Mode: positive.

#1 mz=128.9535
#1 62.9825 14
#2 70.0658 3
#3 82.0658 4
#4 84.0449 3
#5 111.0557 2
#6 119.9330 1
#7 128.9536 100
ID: No confident match or formula. Observed at 20.9 min. CE 35.

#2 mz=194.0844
#1 58.0659 1
#2 59.0499 2 <C3H7O+ (loss of C4H9NO2S)>
#3 70.0659 1
#4 71.0736 4
#5 72.0814 47 <C4H10N+ (loss of C3H6O3S)>
#6 73.0847 1
#7 123.0112 30 <C3H7O3S+ (loss of C4H9N)>
#8 135.0442 10
#9 141.0218 2
#10 147.0805 4
#11 163.0389 3
#12 194.0845 100 <C7H16NO3S+ (precursor)>
ID: [M+H-H2O]+ of C7H17NO4S; a weak lead is 3-[2-hydroxypropyl(methyl)amino]propane-1-sulfonic acid, CC(O)CN(C)CCCS(=O)(=O)O or something close to it. Observed at 20.4 min. CE 35.
Ranked candidates for C7H17NO4S [M+H-H2O]+: 3-[2-hydroxypropyl(methyl)amino]propane-1-sulfonic acid, CC(O)CN(C)CCCS(=O)(=O)O: 0.27 | C[N+](C)(CCO)CCCS(=O)(=O)[O-]: 0.03 | other: 0.70

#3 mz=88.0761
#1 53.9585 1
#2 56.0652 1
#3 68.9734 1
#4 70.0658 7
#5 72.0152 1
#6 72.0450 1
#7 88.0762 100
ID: Precursor loses H2O to 70.0658. Low-mass fragments fit 72.0450 C3H6NO+, 70.0658 C4H8N+. Observed at 20.8 min. CE 35.

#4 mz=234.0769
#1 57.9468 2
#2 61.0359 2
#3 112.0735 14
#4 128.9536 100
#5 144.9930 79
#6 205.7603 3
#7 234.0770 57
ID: Ion formula probably C7H17NNaO4S+. Observed at 20.8 min. CE 35.

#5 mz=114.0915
#1 51.0573 2
#2 68.0502 2 <C4H6N+ (loss of C2H6O)>
#3 69.0705 4 <C5H9+ (loss of CH3NO)>
#4 70.0659 11 <C4H8N+ (loss of C2H4O)>
#5 72.0814 5 <C4H10N+ (loss of C2H2O)>
#6 79.0547 6 <C6H7+ (loss of H2O + NH3)>
#7 79.9115 2
#8 86.0603 2 <C4H8NO+ (loss of C2H4)>
#9 91.9714 2
#10 96.0811 15 <C6H10N+ (loss of H2O)>
#11 97.0652 4 <C6H9O+ (loss of NH3)>
#12 97.0845 2
#13 114.0916 100 <C6H12NO+ (precursor)>
ID: Likely formula C6H11NO ([M+H]+, ion C6H12NO+). Observed at 20.3 min. CE 35.
Ranked candidates for C6H13NO2 [M+H-H2O]+: Aminocaproic acid, NCCCCCC(=O)O: 0.08 | Leucine, CC(C)CC(N)C(=O)O: 0.03 | other: 0.89

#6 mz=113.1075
#1 60.9256 7
#2 60.9512 8
#3 68.0502 7 <C4H6N+ (loss of C2H7N)>
#4 70.0658 82 <C4H8N+ (loss of C2H5N)>
#5 79.0548 13
#6 80.8832 6
#7 95.0608 10
#8 96.0812 100 <C6H10N+ (loss of NH3)>
#9 113.1077 47 <C6H13N2+ (precursor)>
ID: Likely formula C6H12N2 ([M+H]+, ion C6H13N2+). Observed at 20.4 min. CE 35.

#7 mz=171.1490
#1 71.0423 2
#2 72.0450 19 <C3H6NO+ (loss of C6H13N)>
#3 83.0861 5 <C6H11+ (loss of C3H8N2O)>
#4 89.0715 27 <C3H9N2O+ (loss of C6H10)>
#5 108.0809 3
#6 125.1075 100 <C7H13N2+ (loss of C2H6O)>
#7 126.0913 4 <C7H12NO+ (loss of C2H7N)>
#8 126.1107 7
#9 142.0862 5
#10 154.0860 5
#11 171.1492 49 <C9H19N2O+ (precursor)>
ID: Likely formula C9H18N2O ([M+H]+, ion C9H19N2O+). The spectrum may be mixed. Observed at 20.3 min. CE 35.

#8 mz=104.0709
#1 55.9968 13
#2 57.0342 48 <C3H5O+ (loss of CH5NO)>
#3 74.0971 15
#4 75.1004 22
#5 85.9131 19
#6 86.0605 70 <C4H8NO+ (loss of H2O)>
#7 87.0446 100 <C4H7O2+ (loss of NH3)>
#8 104.0710 82 <C4H10NO2+ (precursor)>
ID: Tentatively 3-aminoisobutanoic acid, CC(CN)C(=O)O (C4H9NO2, [M+H]+). Class: Carboxylic acids and derivatives. Observed at 20.5 min. CE 35.
Ranked candidates for C4H9NO2 [M+H]+: 3-aminoisobutanoic acid, CC(CN)C(=O)O: 0.67 | other: 0.33

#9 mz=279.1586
#1 49.9989 3
#2 57.0468 3
#3 57.0706 6 <C4H9+>
#4 70.0207 3
#5 144.9555 3
#6 149.0233 100 <C8H5O3+ (loss of C8H18O)>
ID: [M+H]+ of C16H22O4; a weak lead is Dibutyl phthalate, CCCCOC(=O)c1ccccc1C(=O)OCCCC or something close to it. Class: Benzene and substituted derivatives. Observed at 20.8 min. CE 35.
Ranked candidates for C16H22O4 [M+H]+: Dibutyl phthalate, CCCCOC(=O)c1ccccc1C(=O)OCCCC: 0.53 | Diisobutyl phthalate, CC(C)COC(=O)c1ccccc1C(=O)OCC(C)C: 0.14 | other: 0.33

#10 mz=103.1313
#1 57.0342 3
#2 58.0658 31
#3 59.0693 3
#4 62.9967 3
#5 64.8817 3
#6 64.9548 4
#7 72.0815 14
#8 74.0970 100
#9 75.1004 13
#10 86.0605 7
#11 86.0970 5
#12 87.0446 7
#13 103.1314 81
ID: Tentatively Triethylamine, CCN(CC)CC (C6H15N, [M+H]+). Class: Organonitrogen compounds. What was isolated is the M+1 isotope of that ion. Observed at 20.8 min. CE 35.

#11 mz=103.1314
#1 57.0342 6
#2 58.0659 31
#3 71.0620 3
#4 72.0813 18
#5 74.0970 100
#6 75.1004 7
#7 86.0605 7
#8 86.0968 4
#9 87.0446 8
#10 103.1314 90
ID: No confident match or formula. Observed at 20.2 min. CE 35.

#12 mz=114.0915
#1 69.0707 5 <C5H9+ (loss of CH3NO)>
#2 70.0658 9 <C4H8N+ (loss of C2H4O)>
#3 70.9982 3
#4 71.0350 2
#5 71.0692 3
#6 71.0860 2 <C5H11+ (loss of HNCO)>
#7 72.0814 5 <C4H10N+ (loss of C2H2O)>
#8 79.0548 8 <C6H7+ (loss of H2O + NH3)>
#9 82.9428 2
#10 86.0606 2 <C4H8NO+ (loss of C2H4)>
#11 96.0813 14 <C6H10N+ (loss of H2O)>
#12 97.0652 3 <C6H9O+ (loss of NH3)>
#13 97.0845 2
#14 106.9683 2
#15 109.1045 2
#16 114.0916 100 <C6H12NO+ (precursor)>
ID: Likely formula C6H11NO ([M+H]+, ion C6H12NO+). Observed at 20.8 min. CE 35.
Ranked candidates for C6H13NO2 [M+H-H2O]+: Aminocaproic acid, NCCCCCC(=O)O: 0.08 | Leucine, CC(C)CC(N)C(=O)O: 0.03 | other: 0.89

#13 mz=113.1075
#1 53.9189 5
#2 54.9333 6
#3 55.0397 6
#4 70.0658 73 <C4H8N+ (loss of C2H5N)>
#5 79.0549 8
#6 95.0606 14
#7 96.0812 100 <C6H10N+ (loss of NH3)>
#8 113.1077 54 <C6H13N2+ (precursor)>
ID: Likely formula C6H12N2 ([M+H]+, ion C6H13N2+). Observed at 20.7 min. CE 35.

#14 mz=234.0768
#1 60.9684 4
#2 76.9901 4
#3 88.1190 4
#4 112.0736 17 <C4H11NNaO+ (loss of C3H6O3S)>
#5 117.9575 3
#6 124.8908 4
#7 128.9536 26
#8 135.1027 4 <C6H15O3+ (loss of CH2NNaOS)>
#9 143.1179 4
#10 144.9930 100 <C3H6NaO3S+ (loss of C4H11NO)>
#11 205.7707 4
#12 234.0769 81 <C7H17NNaO4S+ (precursor)>
ID: Likely formula C7H17NO4S ([M+Na]+, ion C7H17NNaO4S+). Class: Organic sulfonic acids and derivatives. Observed at 20.5 min. CE 35.
Ranked candidates for C7H17NO4S [M+Na]+: C[N+](C)(CCO)CCCS(=O)(=O)[O-]: 0.54 | other: 0.46

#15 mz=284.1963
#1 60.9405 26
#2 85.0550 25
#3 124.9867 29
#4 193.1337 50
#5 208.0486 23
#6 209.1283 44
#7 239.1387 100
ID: Precursor loses C2H7N to 239.1387, C3H9NO2 to 193.1337. Observed at 20.4 min. CE 35.

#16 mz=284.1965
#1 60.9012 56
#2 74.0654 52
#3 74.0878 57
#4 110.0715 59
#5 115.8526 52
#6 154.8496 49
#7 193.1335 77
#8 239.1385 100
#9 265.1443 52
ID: Ion formula probably C14H26N3O3+. Some main peaks are unassigned, so the spectrum may be mixed. Observed at 20.8 min. CE 35.

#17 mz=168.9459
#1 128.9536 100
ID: Reads as inorganic or metal-containing ion. Observed at 20.9 min. CE 35.

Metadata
Source: Bacteroides thetaiotaomicron
Acquired on: Thermo Q-Exactive HF
Method: HILIC-HRMS
Strain: ATCC 29148
Treatment: 13C-labelled inulin tracer
Material: microbial cells
Time: 24 h
Study: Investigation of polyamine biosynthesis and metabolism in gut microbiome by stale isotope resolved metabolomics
